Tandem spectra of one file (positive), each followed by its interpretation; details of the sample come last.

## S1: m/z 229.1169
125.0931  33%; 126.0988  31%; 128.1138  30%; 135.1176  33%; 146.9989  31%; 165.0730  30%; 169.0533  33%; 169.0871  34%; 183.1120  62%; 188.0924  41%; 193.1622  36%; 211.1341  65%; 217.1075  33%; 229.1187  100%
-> Tentative composition C10H17N2O4+. The call may need more than this one scan. Some main peaks are unassigned, so the spectrum may be mixed. Elutes at 114 s.

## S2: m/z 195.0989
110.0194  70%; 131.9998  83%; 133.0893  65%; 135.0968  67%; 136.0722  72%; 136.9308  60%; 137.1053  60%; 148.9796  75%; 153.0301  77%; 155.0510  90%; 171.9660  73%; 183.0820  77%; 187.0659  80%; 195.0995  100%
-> Tentative composition C9H16NaO3+. This scan alone may not settle the call. Some main peaks are unassigned, so the spectrum may be mixed. Elutes at 114 s.

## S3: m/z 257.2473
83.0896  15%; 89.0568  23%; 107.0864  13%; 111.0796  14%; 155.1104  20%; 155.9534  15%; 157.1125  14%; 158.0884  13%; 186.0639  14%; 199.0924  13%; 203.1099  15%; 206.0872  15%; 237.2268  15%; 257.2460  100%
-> Assigned ions: 111.0796 C7H11O+, 107.0864 C8H11+. Tentative composition C16H33O2+. Some main peaks are unassigned, so the spectrum may be mixed. Elutes at 121 s.

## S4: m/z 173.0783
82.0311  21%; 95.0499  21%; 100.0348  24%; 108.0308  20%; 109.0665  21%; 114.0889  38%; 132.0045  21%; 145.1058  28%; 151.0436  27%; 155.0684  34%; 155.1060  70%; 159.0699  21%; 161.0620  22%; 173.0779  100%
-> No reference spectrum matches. No confident formula. Precursor loses H2O to 155.0684. Elutes at 101 s.

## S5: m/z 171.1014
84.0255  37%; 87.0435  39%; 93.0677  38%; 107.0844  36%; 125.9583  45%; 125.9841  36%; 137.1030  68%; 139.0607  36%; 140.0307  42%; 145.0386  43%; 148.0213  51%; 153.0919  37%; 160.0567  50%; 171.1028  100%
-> Fragments: 153.0919 C9H13O2+, 87.0435 C4H7O2+. Tentative composition C9H15O3+. Some main peaks are unassigned, so the spectrum may be mixed. Elutes at 118 s.

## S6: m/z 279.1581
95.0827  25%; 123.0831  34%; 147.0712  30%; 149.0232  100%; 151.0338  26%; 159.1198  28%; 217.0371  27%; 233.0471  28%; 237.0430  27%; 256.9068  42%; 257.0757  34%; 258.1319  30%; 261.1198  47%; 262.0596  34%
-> The ion is C16H23O4+. This scan alone may not settle the call. Some main peaks are unassigned, so the spectrum may be mixed. Elutes at 126 s.

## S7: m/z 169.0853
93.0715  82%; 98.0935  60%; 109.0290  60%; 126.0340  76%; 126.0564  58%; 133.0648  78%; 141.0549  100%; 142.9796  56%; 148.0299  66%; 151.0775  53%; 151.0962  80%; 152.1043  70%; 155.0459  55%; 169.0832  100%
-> The ion is C9H13O3+. This scan alone may not settle the call. Some main peaks are unassigned, so the spectrum may be mixed. Elutes at 107 s.

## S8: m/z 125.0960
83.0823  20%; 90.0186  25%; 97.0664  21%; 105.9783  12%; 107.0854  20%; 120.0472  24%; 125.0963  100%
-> The ion is C8H13O+. Elutes at 107 s.

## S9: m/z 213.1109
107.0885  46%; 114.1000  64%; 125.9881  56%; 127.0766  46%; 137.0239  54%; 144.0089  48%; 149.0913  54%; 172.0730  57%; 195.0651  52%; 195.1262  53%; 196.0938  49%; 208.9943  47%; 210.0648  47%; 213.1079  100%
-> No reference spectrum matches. No confident formula. Elutes at 119 s.

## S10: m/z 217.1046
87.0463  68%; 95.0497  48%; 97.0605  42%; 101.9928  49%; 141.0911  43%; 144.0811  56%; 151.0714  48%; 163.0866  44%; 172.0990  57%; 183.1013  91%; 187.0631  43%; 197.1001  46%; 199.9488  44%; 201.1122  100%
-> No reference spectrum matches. No confident formula. Elutes at 131 s.

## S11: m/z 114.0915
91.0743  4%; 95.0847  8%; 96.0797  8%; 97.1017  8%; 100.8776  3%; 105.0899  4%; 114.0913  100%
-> Tentative composition C6H12NO+. Elutes at 122 s.

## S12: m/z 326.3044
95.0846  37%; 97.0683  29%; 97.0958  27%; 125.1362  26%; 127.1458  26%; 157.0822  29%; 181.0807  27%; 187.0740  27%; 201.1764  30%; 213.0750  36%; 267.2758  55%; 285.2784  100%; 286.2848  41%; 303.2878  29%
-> Fragment formulas: 285.2784 C18H37O2+, 95.0846 C7H11+. Tentative composition C20H40NO2+. Some main peaks are unassigned, so the spectrum may be mixed. Elutes at 125 s.

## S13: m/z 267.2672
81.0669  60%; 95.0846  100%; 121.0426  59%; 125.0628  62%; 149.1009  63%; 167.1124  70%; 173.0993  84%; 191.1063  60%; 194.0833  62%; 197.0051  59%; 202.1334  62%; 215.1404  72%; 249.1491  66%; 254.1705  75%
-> Tentative composition C18H35O+. This scan alone may not settle the call. Some main peaks are unassigned, so the spectrum may be mixed. Elutes at 125 s.

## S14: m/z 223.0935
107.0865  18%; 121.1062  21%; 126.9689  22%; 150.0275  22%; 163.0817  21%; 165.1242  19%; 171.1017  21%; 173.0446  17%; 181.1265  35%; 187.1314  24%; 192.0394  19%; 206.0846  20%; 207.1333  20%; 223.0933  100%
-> Tentative composition C10H16NaO4+. This scan alone may not settle the call. Elutes at 101 s.

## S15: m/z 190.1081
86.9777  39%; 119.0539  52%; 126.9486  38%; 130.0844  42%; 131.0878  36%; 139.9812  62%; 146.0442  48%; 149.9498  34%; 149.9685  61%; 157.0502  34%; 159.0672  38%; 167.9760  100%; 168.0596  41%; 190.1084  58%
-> Tentative composition C8H16NO4+. Some main peaks are unassigned, so the spectrum may be mixed. Elutes at 109 s.

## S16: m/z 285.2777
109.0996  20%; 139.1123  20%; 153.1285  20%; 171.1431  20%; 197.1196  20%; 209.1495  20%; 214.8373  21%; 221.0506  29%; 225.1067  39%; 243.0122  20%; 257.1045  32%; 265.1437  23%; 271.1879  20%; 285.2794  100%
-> Tentative composition C18H37O2+. This scan alone may not settle the call. Some main peaks are unassigned, so the spectrum may be mixed. Elutes at 123 s.

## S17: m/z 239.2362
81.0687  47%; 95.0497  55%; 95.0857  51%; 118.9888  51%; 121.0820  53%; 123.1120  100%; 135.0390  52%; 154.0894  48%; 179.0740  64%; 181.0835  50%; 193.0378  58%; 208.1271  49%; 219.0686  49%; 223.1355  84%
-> Tentative composition C16H31O+. This scan alone may not settle the call. Some main peaks are unassigned, so the spectrum may be mixed. Elutes at 126 s.

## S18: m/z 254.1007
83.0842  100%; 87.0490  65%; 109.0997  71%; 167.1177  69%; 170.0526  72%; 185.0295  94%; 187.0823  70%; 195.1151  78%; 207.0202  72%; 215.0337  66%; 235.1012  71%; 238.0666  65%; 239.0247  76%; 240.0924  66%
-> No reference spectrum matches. No confident formula. Elutes at 99 s.

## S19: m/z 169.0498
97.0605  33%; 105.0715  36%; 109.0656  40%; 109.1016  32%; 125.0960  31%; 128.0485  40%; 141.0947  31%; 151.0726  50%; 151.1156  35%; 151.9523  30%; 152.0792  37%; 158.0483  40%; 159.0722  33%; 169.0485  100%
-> Tentative composition C8H9O4+. Some main peaks are unassigned, so the spectrum may be mixed. Elutes at 125 s.

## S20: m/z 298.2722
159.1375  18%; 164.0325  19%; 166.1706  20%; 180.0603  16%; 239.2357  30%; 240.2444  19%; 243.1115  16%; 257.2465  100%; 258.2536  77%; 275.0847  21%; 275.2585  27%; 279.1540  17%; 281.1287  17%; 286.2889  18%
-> Tentative composition C18H36NO2+. This scan alone may not settle the call. Some main peaks are unassigned, so the spectrum may be mixed. Elutes at 119 s.

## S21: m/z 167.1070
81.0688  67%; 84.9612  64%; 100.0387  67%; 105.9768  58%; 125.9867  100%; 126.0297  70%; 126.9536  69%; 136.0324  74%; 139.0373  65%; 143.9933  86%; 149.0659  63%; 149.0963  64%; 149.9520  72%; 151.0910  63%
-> The ion is C10H15O2+. Some main peaks are unassigned, so the spectrum may be mixed. Elutes at 98 s.

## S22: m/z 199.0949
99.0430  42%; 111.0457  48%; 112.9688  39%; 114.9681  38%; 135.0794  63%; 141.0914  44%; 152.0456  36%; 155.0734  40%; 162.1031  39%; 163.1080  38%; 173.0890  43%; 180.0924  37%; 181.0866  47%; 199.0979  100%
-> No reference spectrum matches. No confident formula. Precursor loses CH2O2 + H2O to 135.0794. Elutes at 97 s.

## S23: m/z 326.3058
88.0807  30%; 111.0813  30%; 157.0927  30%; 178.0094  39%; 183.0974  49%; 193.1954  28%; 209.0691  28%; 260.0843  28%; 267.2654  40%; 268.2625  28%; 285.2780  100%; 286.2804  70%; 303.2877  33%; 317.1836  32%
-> Assigned ions: 285.2780 C18H37O2+, 268.2625 C17H34NO+, 193.1954 C14H25+, 111.0813 C7H11O+. The ion is C20H40NO2+. Some main peaks are unassigned, so the spectrum may be mixed. Elutes at 105 s.

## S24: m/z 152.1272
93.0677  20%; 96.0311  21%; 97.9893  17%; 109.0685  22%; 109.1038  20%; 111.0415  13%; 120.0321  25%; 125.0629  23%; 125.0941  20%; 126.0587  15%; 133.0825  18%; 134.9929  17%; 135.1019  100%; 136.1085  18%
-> Tentative composition C6H18NO3+. This scan alone may not settle the call. Some main peaks are unassigned, so the spectrum may be mixed. Elutes at 99 s.

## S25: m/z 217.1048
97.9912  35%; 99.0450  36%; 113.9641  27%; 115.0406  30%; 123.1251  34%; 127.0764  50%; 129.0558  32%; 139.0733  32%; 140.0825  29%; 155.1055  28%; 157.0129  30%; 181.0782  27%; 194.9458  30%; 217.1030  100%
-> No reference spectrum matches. No confident formula. Elutes at 97 s.

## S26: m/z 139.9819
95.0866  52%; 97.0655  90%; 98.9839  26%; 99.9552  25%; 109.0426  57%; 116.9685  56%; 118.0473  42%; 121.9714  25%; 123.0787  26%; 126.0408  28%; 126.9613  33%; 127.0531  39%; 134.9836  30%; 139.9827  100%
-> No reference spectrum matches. No confident formula. Precursor loses H2O to 121.9714. Elutes at 117 s.

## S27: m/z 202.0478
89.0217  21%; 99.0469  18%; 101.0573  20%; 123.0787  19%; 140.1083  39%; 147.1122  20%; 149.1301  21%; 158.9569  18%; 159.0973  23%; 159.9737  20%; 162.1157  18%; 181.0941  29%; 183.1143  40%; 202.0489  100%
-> Tentative composition C9H9NNaO3+. Another ion of the same compound would help confirm this. Some main peaks are unassigned, so the spectrum may be mixed. Elutes at 120 s.

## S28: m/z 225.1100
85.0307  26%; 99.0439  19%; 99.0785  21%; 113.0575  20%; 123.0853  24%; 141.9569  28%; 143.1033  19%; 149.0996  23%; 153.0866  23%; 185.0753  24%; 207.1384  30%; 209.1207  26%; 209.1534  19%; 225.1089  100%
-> Tentative composition C10H18NaO4+. The call may need more than this one scan. Some main peaks are unassigned, so the spectrum may be mixed. Elutes at 132 s.

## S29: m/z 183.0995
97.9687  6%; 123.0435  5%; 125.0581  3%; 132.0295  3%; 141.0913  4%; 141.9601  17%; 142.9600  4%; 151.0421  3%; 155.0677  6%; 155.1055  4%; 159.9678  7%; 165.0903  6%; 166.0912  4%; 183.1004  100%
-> Tentative composition C6H11N6O+. This scan alone may not settle the call. Elutes at 121 s.

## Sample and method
Sample origin: Homo sapiens
MS platform: maXis
Preparation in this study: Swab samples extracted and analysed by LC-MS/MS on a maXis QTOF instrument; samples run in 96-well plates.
Material: skin of right hand
Project: Amazon skin and environmental samples
Repository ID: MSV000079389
